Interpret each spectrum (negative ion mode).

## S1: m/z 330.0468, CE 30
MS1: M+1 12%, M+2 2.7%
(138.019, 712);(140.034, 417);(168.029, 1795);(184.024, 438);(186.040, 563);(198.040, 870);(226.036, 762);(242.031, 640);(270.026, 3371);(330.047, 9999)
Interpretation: Small ions: 140.034 C6H6NO3-. Formula: undetermined. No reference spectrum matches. Retention 6.4 min.

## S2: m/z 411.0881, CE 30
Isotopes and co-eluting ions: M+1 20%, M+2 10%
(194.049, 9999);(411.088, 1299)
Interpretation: Ion formula probably C12H24N2NaO8S2-. Another ion of the same compound would help confirm this. (p = 0.81). Retention 6.2 min.
Assigned peaks: 194.049 = C6H12NO4S- | 411.088 = C12H24N2NaO8S2- (precursor)

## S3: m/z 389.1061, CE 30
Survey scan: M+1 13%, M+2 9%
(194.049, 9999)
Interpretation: Ion formula probably C12H25N2O8S2-. (p = 0.85). Retention 6.4 min.
Assigned peaks: 194.049 = C6H12NO4S- (loss of C6H13NO4S)

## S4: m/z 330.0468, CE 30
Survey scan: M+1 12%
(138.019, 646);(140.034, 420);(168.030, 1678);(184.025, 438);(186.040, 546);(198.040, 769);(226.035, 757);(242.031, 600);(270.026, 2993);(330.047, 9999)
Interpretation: Small ions: 140.034 C6H6NO3-. Formula: undetermined. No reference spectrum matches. Retention 6.3 min.

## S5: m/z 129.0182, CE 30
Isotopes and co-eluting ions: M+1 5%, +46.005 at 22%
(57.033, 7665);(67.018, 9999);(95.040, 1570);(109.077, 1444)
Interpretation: Ion formula C5H5O4-; adduct and structure open. A better scan would help confirm this. (p = 0.97). Retention 6.1 min.
Assigned peaks: 57.033 = C3H5O- (loss of C2O3) | 67.018 = C4H3O- (loss of CH2O3)

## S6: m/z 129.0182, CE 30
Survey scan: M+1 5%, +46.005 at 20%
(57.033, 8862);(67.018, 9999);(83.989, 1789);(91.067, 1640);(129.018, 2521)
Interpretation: Ion formula probably C5H5O4-. (p = 0.77). Retention 6.2 min.
Assigned peaks: 57.033 = C3H5O- (loss of C2O3) | 67.018 = C4H3O- (loss of CH2O3) | 129.018 = C5H5O4- (precursor)

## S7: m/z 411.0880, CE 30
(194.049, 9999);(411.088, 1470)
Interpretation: Ion formula probably C12H24N2NaO8S2-. Another ion of the same compound would help confirm this. (p = 0.83). Retention 6.3 min.
Assigned peaks: 194.049 = C6H12NO4S- | 411.088 = C12H24N2NaO8S2- (precursor)

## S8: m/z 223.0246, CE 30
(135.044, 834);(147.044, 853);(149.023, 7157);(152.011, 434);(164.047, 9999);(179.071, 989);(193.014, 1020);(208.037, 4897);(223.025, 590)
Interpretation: Ion C10H7O6-, likely [M-H]- of C10H8O6; structure open. Much of the strong signal is not assigned to this ion. The spectrum may be mixed. Retention 6.1 min.

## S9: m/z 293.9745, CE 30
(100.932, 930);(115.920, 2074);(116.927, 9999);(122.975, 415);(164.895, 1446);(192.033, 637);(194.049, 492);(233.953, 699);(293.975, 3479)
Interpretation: Likely inorganic or metal-containing ion. (p = 0.80). Retention 6.3 min.

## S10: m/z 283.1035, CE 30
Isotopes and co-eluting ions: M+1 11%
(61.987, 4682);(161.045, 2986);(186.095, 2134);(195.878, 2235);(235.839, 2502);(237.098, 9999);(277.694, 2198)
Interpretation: Ion formula C10H19O9-; adduct and structure open. A better scan would help confirm this. Retention 6.1 min.

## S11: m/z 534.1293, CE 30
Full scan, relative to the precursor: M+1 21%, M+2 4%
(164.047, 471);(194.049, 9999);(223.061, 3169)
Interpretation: Candidate ion formulas, none certain: C21H28NO13S- (score 0.57, explains 100%). Top candidate: [M-H]- of C21H29NO13S. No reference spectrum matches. Retention 6.2 min.

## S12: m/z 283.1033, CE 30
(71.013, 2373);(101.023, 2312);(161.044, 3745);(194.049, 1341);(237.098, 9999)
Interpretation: Ion formula C10H19O9-; adduct and structure open. Retention 6.3 min.

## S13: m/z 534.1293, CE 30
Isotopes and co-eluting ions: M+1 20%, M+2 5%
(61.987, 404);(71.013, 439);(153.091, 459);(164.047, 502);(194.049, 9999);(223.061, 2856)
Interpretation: Candidate ion formulas, none certain: C21H28NO13S- (score 0.56, explains 97%). Top candidate: [M-H]- of C21H29NO13S. Under C21H28NO13S-: assigned ions: 194.049 C6H12NO4S-, 153.091 C9H13O2-, 71.013 C3H3O2-. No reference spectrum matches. Retention 6.4 min.

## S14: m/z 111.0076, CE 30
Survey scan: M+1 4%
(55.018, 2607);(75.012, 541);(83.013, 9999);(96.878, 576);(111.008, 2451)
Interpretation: Ion C5H3O3-, likely [M-H]- of C5H4O3; structure open. A better scan would help confirm this. (p = 0.71). Retention 6.1 min.
Ranked candidates for C5H4O3 [M-H]-: 3-hydroxy-2H-pyran-2-one, O=c1occcc1O 26% | 3-Hydroxy-4H-pyran-4-one, O=c1ccocc1O 3% | not listed 71%
Assigned peaks: 55.018 = C3H3O- (loss of C2O2) | 83.013 = C4H3O2- (loss of CO) | 111.008 = C5H3O3- (precursor)

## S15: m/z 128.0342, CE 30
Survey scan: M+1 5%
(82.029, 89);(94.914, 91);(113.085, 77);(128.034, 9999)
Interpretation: Ion formula probably C5H6NO3-. Retention 6.1 min.

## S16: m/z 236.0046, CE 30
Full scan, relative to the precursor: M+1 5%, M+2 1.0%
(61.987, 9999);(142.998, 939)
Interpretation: Candidate ion formulas, none certain: C6H6NO9- (score 0.58, explains 82%); C7H10NO4S2- (score 0.42, explains 93%). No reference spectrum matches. Retention 6.1 min.

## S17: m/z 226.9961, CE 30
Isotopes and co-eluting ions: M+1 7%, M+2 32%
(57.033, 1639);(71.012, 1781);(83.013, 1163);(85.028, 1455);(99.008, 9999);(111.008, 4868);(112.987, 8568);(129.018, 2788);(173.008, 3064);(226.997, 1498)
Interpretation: Ion C6H8ClO7-, likely [M-H]- of C6H9ClO7; structure open. (p = 0.81). Retention 6.2 min.
Ranked candidates: O=C1OC(C(O)CO)C2(O)OC12O as [M+Cl]- 8% | 5-[(1S)-1,2-dihydroxyethyl]-4-hydroperoxyoxolane-2,3-dione, O=C1OC(C(O)CO)C(OO)C1=O as [M+Cl]- 7% | 5-[(1S)-1,2-dihydroxyethyl]-3,3-dihydroxyoxolane-2,4-dione, O=C1OC(C(O)CO)C(=O)C1(O)O as [M+Cl]- 6% | O=C(O)C(O)C(O)C(Cl)C(O)C(=O)O as [M-H]- (in silico) 4% | not listed 75%
Assigned peaks: 57.033 = C3H5O- (loss of C3H3ClO6) | 71.012 = C3H3O2- (loss of C3H5ClO5) | 83.013 = C4H3O2- (loss of C2H5ClO5) | 85.028 = C4H5O2- (loss of C2H3ClO5) | 99.008 = C4H3O3- (loss of C2H5ClO4) | 111.008 = C5H3O3- (loss of CH5ClO4) | 112.987 = C4HO4- (loss of C2H7ClO3) | 129.018 = C5H5O4- (loss of CH3ClO3) | 173.008 = C6H5O6- (loss of H3ClO) | 226.997 = C6H8ClO7- (precursor)

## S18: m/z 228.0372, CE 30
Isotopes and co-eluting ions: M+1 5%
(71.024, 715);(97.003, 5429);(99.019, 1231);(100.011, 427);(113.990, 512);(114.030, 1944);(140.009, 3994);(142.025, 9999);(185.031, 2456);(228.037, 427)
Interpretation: Ion formula probably C6H6N5O5-. (p = 0.71). Retention 6.4 min.
Assigned peaks: 71.024 = C2H3N2O- (loss of C4H3N3O4) | 97.003 = C3HN2O2- (loss of C3H5N3O3) | 99.019 = C3H3N2O2- (loss of C3H3N3O3) | 114.030 = C3H4N3O2- (loss of C3H2N2O3) | 140.009 = C4H2N3O3- (loss of C2H4N2O2) | 142.025 = C4H4N3O3- (loss of C2H2N2O2) | 185.031 = C5H5N4O4- (loss of HNCO) | 228.037 = C6H6N5O5- (precursor)

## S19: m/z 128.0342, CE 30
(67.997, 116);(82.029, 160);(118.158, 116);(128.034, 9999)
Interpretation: Ion formula probably C5H6NO3-. Retention 6.2 min.

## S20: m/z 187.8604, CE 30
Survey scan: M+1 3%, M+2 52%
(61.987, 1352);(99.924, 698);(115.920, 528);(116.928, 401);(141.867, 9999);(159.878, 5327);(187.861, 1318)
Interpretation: Likely inorganic or metal-containing ion. (p = 0.80). Retention 6.4 min.

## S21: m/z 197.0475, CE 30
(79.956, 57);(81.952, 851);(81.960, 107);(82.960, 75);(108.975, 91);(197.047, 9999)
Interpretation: Likely inorganic or metal-containing ion. (p = 0.80). Retention 6.3 min.

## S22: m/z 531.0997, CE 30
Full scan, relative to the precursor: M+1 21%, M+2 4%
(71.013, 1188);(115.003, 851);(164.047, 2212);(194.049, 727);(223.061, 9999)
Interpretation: Small ions: 115.003 C4H3O4-, 71.013 C3H3O2-. Formula: undetermined. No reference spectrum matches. Retention 6.2 min.

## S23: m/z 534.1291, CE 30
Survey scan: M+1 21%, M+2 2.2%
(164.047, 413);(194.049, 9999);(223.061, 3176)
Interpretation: Candidate ion formulas, none certain: C21H28NO13S- (score 0.57, explains 100%). Top candidate: [M-H]- of C21H29NO13S. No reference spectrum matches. Retention 6.3 min.

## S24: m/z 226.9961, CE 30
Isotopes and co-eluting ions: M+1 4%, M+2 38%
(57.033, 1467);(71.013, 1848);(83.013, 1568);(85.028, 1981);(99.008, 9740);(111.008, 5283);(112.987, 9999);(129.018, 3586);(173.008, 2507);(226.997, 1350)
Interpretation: Ion C6H8ClO7-, likely [M-H]- of C6H9ClO7; structure open. (p = 0.81). Retention 6.3 min.
Ranked candidates: O=C1OC(C(O)CO)C2(O)OC12O as [M+Cl]- 8% | 5-[(1S)-1,2-dihydroxyethyl]-4-hydroperoxyoxolane-2,3-dione, O=C1OC(C(O)CO)C(OO)C1=O as [M+Cl]- 7% | 5-[(1S)-1,2-dihydroxyethyl]-3,3-dihydroxyoxolane-2,4-dione, O=C1OC(C(O)CO)C(=O)C1(O)O as [M+Cl]- 6% | O=C(O)C(O)C(O)C(Cl)C(O)C(=O)O as [M-H]- (in silico) 4% | not listed 75%
Assigned peaks: 57.033 = C3H5O- (loss of C3H3ClO6) | 71.013 = C3H3O2- (loss of C3H5ClO5) | 83.013 = C4H3O2- (loss of C2H5ClO5) | 85.028 = C4H5O2- (loss of C2H3ClO5) | 99.008 = C4H3O3- (loss of C2H5ClO4) | 111.008 = C5H3O3- (loss of CH5ClO4) | 112.987 = C4HO4- (loss of C2H7ClO3) | 129.018 = C5H5O4- (loss of CH3ClO3) | 173.008 = C6H5O6- (loss of H3ClO) | 226.997 = C6H8ClO7- (precursor)

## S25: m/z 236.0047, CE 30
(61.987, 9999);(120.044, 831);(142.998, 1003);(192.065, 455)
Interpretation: Candidate ion formulas, none certain: C7H10NO4S2- (score 0.57, explains 82%); C6H6NO9- (score 0.43, explains 63%). Under C7H10NO4S2-: main product ions: 142.998 C6H7S2-, 120.044 C7H6NO-. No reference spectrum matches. Retention 6.3 min.

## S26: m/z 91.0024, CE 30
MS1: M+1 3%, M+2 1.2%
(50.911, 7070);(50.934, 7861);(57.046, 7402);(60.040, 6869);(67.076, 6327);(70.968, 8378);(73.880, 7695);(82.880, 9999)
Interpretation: Likely inorganic or metal-containing ion. (p = 0.65). Retention 6.1 min.

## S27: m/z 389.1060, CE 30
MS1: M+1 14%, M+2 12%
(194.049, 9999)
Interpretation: Ion formula probably C12H25N2O8S2-. (p = 0.85). Retention 6.3 min.
Assigned peaks: 194.049 = C6H12NO4S- (loss of C6H13NO4S)

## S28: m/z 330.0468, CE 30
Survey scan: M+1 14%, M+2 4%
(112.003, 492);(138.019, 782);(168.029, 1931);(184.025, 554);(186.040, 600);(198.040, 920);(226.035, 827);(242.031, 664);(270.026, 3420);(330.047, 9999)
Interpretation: Small ions: 112.003 C4H2NO3-. Formula: undetermined. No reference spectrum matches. Retention 6.3 min.

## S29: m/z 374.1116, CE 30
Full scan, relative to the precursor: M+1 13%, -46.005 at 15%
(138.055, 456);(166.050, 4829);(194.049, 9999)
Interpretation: Likely magnesium adduct ion: MgC12H22N4O6S-. (p = 0.54). Retention 6.3 min.

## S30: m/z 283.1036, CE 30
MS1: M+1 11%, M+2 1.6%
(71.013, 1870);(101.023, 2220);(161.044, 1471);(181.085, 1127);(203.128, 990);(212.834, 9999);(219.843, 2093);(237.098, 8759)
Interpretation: Ion formula C10H19O9-; adduct and structure open. A better scan would help confirm this. Retention 6.2 min.

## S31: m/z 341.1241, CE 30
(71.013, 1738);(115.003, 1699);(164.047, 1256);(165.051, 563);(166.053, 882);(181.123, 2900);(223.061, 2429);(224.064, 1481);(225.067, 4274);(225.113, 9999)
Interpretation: Ion C16H21O8-, likely [M-H]- of C16H22O8; structure open. (p = 0.81) The spectrum may be mixed. Retention 6.1 min.
Assigned peaks: 71.013 = C3H3O2- | 115.003 = C4H3O4- | 181.123 = C11H17O2- (loss of C5H4O6) | 223.061 = C11H11O5- (loss of C5H10O3) | 225.113 = C12H17O4- (loss of C4H4O4)

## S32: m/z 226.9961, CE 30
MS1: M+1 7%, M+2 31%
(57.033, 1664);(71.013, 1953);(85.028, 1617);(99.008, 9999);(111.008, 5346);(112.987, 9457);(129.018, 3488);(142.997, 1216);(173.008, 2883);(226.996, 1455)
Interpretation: Ion C6H8ClO7-, likely [M-H]- of C6H9ClO7; structure open. (p = 0.81). Retention 6.4 min.
Ranked candidates: O=C1OC(C(O)CO)C2(O)OC12O as [M+Cl]- 8% | 5-[(1S)-1,2-dihydroxyethyl]-4-hydroperoxyoxolane-2,3-dione, O=C1OC(C(O)CO)C(OO)C1=O as [M+Cl]- 7% | 5-[(1S)-1,2-dihydroxyethyl]-3,3-dihydroxyoxolane-2,4-dione, O=C1OC(C(O)CO)C(=O)C1(O)O as [M+Cl]- 6% | O=C(O)C(O)C(O)C(Cl)C(O)C(=O)O as [M-H]- (in silico) 4% | not listed 75%
Assigned peaks: 57.033 = C3H5O- (loss of C3H3ClO6) | 71.013 = C3H3O2- (loss of C3H5ClO5) | 85.028 = C4H5O2- (loss of C2H3ClO5) | 99.008 = C4H3O3- (loss of C2H5ClO4) | 111.008 = C5H3O3- (loss of CH5ClO4) | 112.987 = C4HO4- (loss of C2H7ClO3) | 129.018 = C5H5O4- (loss of CH3ClO3) | 142.997 = C5H3O5- (loss of CH5ClO2) | 173.008 = C6H5O6- (loss of H3ClO) | 226.996 = C6H8ClO7- (precursor)

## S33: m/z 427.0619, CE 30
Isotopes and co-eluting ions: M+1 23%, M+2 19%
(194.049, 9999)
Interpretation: Candidate ion formulas, none certain: C17H19N2O7S2- (score 0.09, explains 92%). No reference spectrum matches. Retention 6.4 min.

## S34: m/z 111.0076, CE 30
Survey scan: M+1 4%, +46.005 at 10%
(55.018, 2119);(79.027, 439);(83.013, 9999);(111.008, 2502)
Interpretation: Ion C5H3O3-, likely [M-H]- of C5H4O3; structure open. A better scan would help confirm this. (p = 0.80). Retention 6.2 min.
Assigned peaks: 55.018 = C3H3O- (loss of C2O2) | 83.013 = C4H3O2- (loss of CO) | 111.008 = C5H3O3- (precursor)

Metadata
Species: Arabidopsis thaliana
Mass spectrometer: Thermo Q Exactive HF hybrid Orbitrap
Preparation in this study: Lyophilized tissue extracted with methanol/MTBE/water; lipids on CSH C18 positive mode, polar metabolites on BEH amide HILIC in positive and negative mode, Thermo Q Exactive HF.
Material: plant tissue
Method: HILIC amide, negative mode
Dataset: Arabidopsis Nit1 knockout metabolomics
